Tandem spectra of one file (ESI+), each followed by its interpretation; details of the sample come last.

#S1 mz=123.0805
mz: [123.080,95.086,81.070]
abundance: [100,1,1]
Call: Ion C8H11O+, likely [M+H]+ of C8H10O; structure open. Observed at 15.0 min.
Assigned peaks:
81.070 C6H9+ loss of C2H2O
95.086 C7H11+ loss of CO
123.080 precursor
Ranked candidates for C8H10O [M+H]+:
2,6-Xylenol, Cc1cccc(C)c1O 0.17
2,3-dimethylphenol, Cc1cccc(O)c1C 0.08
3,4-Xylenol, Cc1ccc(O)cc1C 0.06
2-Phenylethanol, OCCc1ccccc1 0.05
2,4-dimethylphenol, Cc1ccc(O)c(C)c1 0.05
none of these 0.59

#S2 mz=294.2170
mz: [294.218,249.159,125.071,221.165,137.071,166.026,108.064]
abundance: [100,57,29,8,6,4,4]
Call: Tentative formulas, best first: C16H28N3O2+ 0.35. Precursor loses C2H7N to 249.159. Fragments with one fitting formula: 137.071 C7H9N2O+, 125.071 C6H9N2O+. Observed at 15.2 min.

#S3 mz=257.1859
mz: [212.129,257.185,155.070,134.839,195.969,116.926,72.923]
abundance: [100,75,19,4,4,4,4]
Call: Ion C13H25N2O3+, likely [M+H]+ of C13H24N2O3; structure open. This scan alone may not settle the call. Observed at 14.9 min.
Assigned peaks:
155.070 C8H11O3+
212.129 C11H18NO3+ loss of C2H7N
257.185 precursor

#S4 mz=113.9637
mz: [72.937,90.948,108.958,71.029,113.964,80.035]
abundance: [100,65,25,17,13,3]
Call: Reads as iron adduct ion (FeC2H4NO+). Observed at 15.7 min.

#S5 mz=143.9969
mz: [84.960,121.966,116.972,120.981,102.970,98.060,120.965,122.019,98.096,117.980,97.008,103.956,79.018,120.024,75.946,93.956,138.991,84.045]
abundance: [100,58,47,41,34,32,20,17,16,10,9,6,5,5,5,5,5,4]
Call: Likely inorganic or metal-containing ion. This scan alone may not settle the call. Observed at 15.6 min.

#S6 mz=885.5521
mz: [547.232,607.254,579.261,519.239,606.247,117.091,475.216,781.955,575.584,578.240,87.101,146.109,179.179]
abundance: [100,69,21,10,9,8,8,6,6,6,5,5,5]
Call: Tentative composition C55H73N4O6+. Likely class: Tetrapyrroles and derivatives. Observed at 14.9 min.
Assigned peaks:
117.091 C6H13O2+
179.179 C13H23+
475.216 C35H27N2+
519.239 C32H31N4O3+
579.261 C34H35N4O5+
607.254 C35H35N4O6+

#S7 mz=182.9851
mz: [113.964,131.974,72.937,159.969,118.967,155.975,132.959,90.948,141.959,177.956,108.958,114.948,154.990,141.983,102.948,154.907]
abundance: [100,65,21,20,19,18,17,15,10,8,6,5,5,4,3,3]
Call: Likely inorganic or metal-containing ion. Observed at 15.7 min.

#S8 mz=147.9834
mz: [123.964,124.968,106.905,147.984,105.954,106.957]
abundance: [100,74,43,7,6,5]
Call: Likely inorganic or metal-containing ion. Observed at 15.4 min.

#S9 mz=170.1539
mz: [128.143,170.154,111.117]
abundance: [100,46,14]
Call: Ion C10H20NO+, likely [M+H]+ of C10H19NO; structure open. Observed at 14.9 min.
Assigned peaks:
111.117 C8H15+ loss of C2H5NO
128.143 C8H18N+ loss of C2H2O
170.154 precursor

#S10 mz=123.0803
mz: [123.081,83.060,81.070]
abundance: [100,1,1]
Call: Ion formula C8H11O+; adduct and structure open. This scan alone may not settle the call. Observed at 15.3 min.

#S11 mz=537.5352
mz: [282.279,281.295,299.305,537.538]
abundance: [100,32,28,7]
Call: [M+H]+ of C34H68N2O2; probably N-[2-(hexadecanoylamino)ethyl]hexadecanamide, CCCCCCCCCCCCCCCC(=O)NCCNC(=O)CCCCCCCCCCCCCCC or a near isomer. Observed at 15.1 min.
Assigned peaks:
281.295 C18H37N2+
282.279 C18H36NO+
299.305 C18H39N2O+
537.538 precursor
Ranked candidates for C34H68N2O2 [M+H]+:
N-[2-(hexadecanoylamino)ethyl]hexadecanamide, CCCCCCCCCCCCCCCC(=O)NCCNC(=O)CCCCCCCCCCCCCCC 0.73
2-hexyl-N-[2-(2-hexyldecanoylamino)ethyl]decanamide, CCCCCCCCC(CCCCCC)C(=O)NCCNC(=O)C(CCCCCC)CCCCCCCC 0.04
none of these 0.23

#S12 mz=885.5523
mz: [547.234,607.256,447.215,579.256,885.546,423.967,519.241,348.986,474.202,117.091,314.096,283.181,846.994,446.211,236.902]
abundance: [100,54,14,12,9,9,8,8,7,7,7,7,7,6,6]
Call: [M+H]+ of C55H72N4O6; a weak lead is Pheophytin-b, C=Cc1c(C)c2cc3nc(c4c5[nH]c(cc6nc(cc1[nH]2)C(C=O)=C6CC)c(C)c5C(=O)C4C(=O)OC)C(CCC(=O)OCC=C(C)CCCC(C)CCCC(C)CCCC(C)C)C3C or something close to it. Likely class: Tetrapyrroles and derivatives. Observed at 15.0 min.
Assigned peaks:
117.091 C6H13O2+
283.181 C18H23N2O+
446.211 C31H28NO2+
474.202 C27H28N3O5+
547.234 C33H31N4O4+
607.256 C35H35N4O6+
885.546 precursor
Ranked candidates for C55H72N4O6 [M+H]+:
Pheophytin-b, C=Cc1c(C)c2cc3nc(c4c5[nH]c(cc6nc(cc1[nH]2)C(C=O)=C6CC)c(C)c5C(=O)C4C(=O)OC)C(CCC(=O)OCC=C(C)CCCC(C)CCCC(C)CCCC(C)C)C3C 0.61
none of these 0.39

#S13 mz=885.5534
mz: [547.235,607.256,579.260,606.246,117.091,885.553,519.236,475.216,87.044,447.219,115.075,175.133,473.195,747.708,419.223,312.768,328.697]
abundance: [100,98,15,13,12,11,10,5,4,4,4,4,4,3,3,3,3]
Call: [M+H]+ of C55H72N4O6; a weak lead is Pheophytin-b, C=Cc1c(C)c2cc3nc(c4c5[nH]c(cc6nc(cc1[nH]2)C(C=O)=C6CC)c(C)c5C(=O)C4C(=O)OC)C(CCC(=O)OCC=C(C)CCCC(C)CCCC(C)CCCC(C)C)C3C or something close to it. Observed at 14.8 min.
Assigned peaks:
87.044 C4H7O2+
115.075 C6H11O2+
117.091 C6H13O2+
175.133 C9H19O3+
475.216 C35H27N2+
547.235 C33H31N4O4+
579.260 C34H35N4O5+
606.246 C35H34N4O6+•
607.256 C35H35N4O6+
885.553 precursor
Ranked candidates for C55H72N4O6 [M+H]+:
Pheophytin-b, C=Cc1c(C)c2cc3nc(c4c5[nH]c(cc6nc(cc1[nH]2)C(C=O)=C6CC)c(C)c5C(=O)C4C(=O)OC)C(CCC(=O)OCC=C(C)CCCC(C)CCCC(C)CCCC(C)C)C3C 0.64
none of these 0.36

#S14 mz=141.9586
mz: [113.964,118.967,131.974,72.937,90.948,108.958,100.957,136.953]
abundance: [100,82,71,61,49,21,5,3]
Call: Likely inorganic or metal-containing ion. Observed at 15.6 min.

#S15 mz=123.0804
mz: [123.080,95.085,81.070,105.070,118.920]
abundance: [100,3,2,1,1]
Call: Ion C8H11O+, likely [M+H]+ of C8H10O; structure open. Observed at 14.7 min.
Assigned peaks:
81.070 C6H9+ loss of C2H2O
95.085 C7H11+ loss of CO
105.070 C8H9+ loss of H2O
123.080 precursor

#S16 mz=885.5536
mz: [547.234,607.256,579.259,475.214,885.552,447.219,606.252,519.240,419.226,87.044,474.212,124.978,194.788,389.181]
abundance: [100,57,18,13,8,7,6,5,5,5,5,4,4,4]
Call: [M+H]+ of C55H72N4O6; a weak lead is Pheophytin-b, C=Cc1c(C)c2cc3nc(c4c5[nH]c(cc6nc(cc1[nH]2)C(C=O)=C6CC)c(C)c5C(=O)C4C(=O)OC)C(CCC(=O)OCC=C(C)CCCC(C)CCCC(C)CCCC(C)C)C3C or something close to it. Likely class: Tetrapyrroles and derivatives. Observed at 15.1 min.
Assigned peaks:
87.044 C4H7O2+
447.219 C29H27N4O+
519.240 C32H31N4O3+
547.234 C33H31N4O4+
579.259 C34H35N4O5+
607.256 C35H35N4O6+
885.552 precursor
Ranked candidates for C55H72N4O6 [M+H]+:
Pheophytin-b, C=Cc1c(C)c2cc3nc(c4c5[nH]c(cc6nc(cc1[nH]2)C(C=O)=C6CC)c(C)c5C(=O)C4C(=O)OC)C(CCC(=O)OCC=C(C)CCCC(C)CCCC(C)CCCC(C)C)C3C 0.64
none of these 0.36

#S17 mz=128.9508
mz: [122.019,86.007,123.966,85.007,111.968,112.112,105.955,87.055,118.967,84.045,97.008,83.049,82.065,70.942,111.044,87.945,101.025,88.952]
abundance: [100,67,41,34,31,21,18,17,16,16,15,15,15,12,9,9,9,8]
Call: Unassigned. Observed at 15.6 min.

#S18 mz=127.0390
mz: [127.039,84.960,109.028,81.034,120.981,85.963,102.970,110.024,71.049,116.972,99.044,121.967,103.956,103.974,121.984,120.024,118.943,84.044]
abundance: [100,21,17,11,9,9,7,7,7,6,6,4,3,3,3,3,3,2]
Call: Ion formula C6H7O3+; adduct and structure open. Observed at 15.6 min.

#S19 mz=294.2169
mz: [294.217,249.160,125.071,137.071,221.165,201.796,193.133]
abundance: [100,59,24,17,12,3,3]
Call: Tentative formulas, best first: C16H28N3O2+ 0.35. Precursor loses C2H7N to 249.160. Fragments with one fitting formula: 137.071 C7H9N2O+, 125.071 C6H9N2O+. Observed at 14.9 min.

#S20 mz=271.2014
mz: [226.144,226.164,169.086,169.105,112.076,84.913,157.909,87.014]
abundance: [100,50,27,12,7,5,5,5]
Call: Precursor loses C2H7N to 226.144. Fragments with one fitting formula: 169.086 C9H13O3+, 112.076 C6H10NO+. Observed at 15.2 min.

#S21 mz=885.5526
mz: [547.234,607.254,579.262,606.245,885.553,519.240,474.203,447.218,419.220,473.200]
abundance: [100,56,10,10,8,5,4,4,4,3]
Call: [M+H]+ of C55H72N4O6; a weak lead is Pheophytin-b, C=Cc1c(C)c2cc3nc(c4c5[nH]c(cc6nc(cc1[nH]2)C(C=O)=C6CC)c(C)c5C(=O)C4C(=O)OC)C(CCC(=O)OCC=C(C)CCCC(C)CCCC(C)CCCC(C)C)C3C or something close to it. Observed at 15.2 min.
Assigned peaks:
474.203 C27H28N3O5+
519.240 C32H31N4O3+
547.234 C33H31N4O4+
606.245 C35H34N4O6+•
607.254 C35H35N4O6+
885.553 precursor
Ranked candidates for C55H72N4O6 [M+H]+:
Pheophytin-b, C=Cc1c(C)c2cc3nc(c4c5[nH]c(cc6nc(cc1[nH]2)C(C=O)=C6CC)c(C)c5C(=O)C4C(=O)OC)C(CCC(=O)OCC=C(C)CCCC(C)CCCC(C)CCCC(C)C)C3C 0.65
none of these 0.35

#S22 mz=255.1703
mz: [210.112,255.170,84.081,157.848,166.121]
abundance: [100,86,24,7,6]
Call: Ion C13H23N2O3+, likely [M+H]+ of C13H22N2O3; structure open. Observed at 14.9 min.
Assigned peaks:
84.081 C5H10N+
210.112 C11H16NO3+ loss of C2H7N
255.170 precursor
Ranked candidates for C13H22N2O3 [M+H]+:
CN(C)CC1CCCN1C(=O)C1(C(=O)O)CCC1 0.12
CC(C(=O)O)=C(C)C(=O)N1CCCC1CN(C)C 0.04
N,N-dimethyl-1-(3,4,5-trimethoxyphenyl)ethane-1,2-diamine, COc1cc(C(CN)N(C)C)cc(OC)c1OC 0.04
none of these 0.80

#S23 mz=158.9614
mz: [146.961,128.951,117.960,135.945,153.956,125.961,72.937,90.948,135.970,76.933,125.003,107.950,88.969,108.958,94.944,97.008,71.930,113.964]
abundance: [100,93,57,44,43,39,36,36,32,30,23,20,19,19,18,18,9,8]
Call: Likely inorganic or metal-containing ion. Observed at 15.5 min.

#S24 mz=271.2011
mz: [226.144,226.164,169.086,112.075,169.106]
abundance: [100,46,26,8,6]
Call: Precursor loses C2H7N to 226.144. Fragments with one fitting formula: 112.075 C6H10NO+. Observed at 14.8 min.

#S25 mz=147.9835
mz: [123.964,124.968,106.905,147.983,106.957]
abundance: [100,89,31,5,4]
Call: Likely inorganic or metal-containing ion. Observed at 14.9 min.

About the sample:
Instrument: Q Exactive
Sample: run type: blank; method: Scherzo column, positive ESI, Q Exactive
Title: Tomato Endophyte Positive Mode
Accession: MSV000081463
